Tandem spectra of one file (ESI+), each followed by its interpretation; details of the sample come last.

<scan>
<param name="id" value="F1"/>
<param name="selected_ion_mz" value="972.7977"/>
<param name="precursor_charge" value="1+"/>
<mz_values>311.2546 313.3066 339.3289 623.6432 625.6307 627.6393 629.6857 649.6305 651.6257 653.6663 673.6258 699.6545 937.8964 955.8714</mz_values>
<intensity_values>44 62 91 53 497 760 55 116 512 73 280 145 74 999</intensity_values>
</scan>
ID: Tentative composition C63H106NO6+. Eluted at 69.8 min.

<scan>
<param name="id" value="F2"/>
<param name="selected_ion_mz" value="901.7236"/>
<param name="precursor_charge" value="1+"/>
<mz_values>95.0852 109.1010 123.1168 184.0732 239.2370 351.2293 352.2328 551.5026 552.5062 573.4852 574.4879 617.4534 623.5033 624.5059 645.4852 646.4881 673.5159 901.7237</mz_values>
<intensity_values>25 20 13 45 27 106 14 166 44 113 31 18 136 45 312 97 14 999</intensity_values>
<ann>"C7H11+" "C8H13+" "C9H15+" "C9H12O4+•" "C16H31O+" "C22H32NaO2+" "" "" "" "" "" "C39H62NaO4+" "" "" "C41H66NaO4+" "" "C43H70NaO4+" "precursor"</ann>
</scan>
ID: Tentative composition C57H98NaO6+. Eluted at 70.1 min.

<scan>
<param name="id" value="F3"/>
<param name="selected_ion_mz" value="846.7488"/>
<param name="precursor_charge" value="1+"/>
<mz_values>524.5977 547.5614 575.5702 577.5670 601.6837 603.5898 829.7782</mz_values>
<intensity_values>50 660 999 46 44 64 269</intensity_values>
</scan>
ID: Tentative composition C53H100NO6+. This scan alone may not settle the call. Much of the strong signal is not assigned to this ion. Eluted at 69.7 min.

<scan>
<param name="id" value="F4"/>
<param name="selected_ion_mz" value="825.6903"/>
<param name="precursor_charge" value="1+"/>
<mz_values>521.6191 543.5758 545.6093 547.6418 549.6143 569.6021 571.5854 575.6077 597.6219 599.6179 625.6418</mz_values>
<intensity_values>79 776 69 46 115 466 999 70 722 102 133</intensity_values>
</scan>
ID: The ion is C51H94NaO6+. This scan alone may not settle the call. Eluted at 69.7 min.

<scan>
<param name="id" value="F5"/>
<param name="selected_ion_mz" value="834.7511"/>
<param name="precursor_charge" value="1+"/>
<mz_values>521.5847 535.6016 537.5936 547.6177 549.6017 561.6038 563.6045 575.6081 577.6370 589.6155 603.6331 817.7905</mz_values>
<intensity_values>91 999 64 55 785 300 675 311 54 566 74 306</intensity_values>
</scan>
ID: The ion is C52H100NO6+. This scan alone may not settle the call. Eluted at 70.0 min.

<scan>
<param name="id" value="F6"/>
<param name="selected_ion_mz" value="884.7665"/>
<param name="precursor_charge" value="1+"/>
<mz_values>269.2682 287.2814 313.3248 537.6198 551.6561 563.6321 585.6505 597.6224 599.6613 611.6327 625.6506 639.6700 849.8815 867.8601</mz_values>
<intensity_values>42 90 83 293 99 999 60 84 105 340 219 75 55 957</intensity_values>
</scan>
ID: Tentative composition C56H102NO6+. This scan alone may not settle the call. Eluted at 70.1 min.

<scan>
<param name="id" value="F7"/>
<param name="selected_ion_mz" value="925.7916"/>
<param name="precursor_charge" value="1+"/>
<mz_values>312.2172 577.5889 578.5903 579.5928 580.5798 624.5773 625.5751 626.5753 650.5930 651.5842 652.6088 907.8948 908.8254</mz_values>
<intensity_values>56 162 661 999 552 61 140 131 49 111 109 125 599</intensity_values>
<ann>"C17H30NO4+" "C39H77O2+" "" "" "C41H74N+" "" "C39H77O5+" "C41H74N2O2+•" "" "C43H75N2O2+" "" "" ""</ann>
</scan>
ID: Tentative composition C58H105N2O6+. This ion alone may not settle the call. Eluted at 70.2 min.

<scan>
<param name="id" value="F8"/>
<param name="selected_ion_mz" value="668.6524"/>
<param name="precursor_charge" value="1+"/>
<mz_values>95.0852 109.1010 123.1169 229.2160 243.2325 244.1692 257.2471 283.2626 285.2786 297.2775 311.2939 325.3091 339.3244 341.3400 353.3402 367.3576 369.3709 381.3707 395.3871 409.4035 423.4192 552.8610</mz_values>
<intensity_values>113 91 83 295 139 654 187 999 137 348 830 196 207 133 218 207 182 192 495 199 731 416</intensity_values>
<ann>"C7H11+" "C8H13+" "C9H15+" "C14H29O2+" "C15H31O2+" "" "C16H33O2+" "C18H35O2+" "C18H37O2+" "C19H37O2+" "C20H39O2+" "C21H41O2+" "C22H43O2+" "C22H45O2+" "C23H45O2+" "C24H47O2+" "C24H49O2+" "C25H49O2+" "C26H51O2+" "C27H53O2+" "C28H55O2+" ""</ann>
</scan>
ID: C42H86NO4+; most likely C42H82O4 as [M+NH4]+. No structure assigned. Eluted at 70.1 min.

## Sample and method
Organism: Homo sapiens
Acquired on: LTQ Orbitrap Velos
Time: 3 hours
Method: lipidomics, positive mode
Material: Calu-3 2B4 cells
Treatment: MERS-CoV delta4b mutant infection
Title: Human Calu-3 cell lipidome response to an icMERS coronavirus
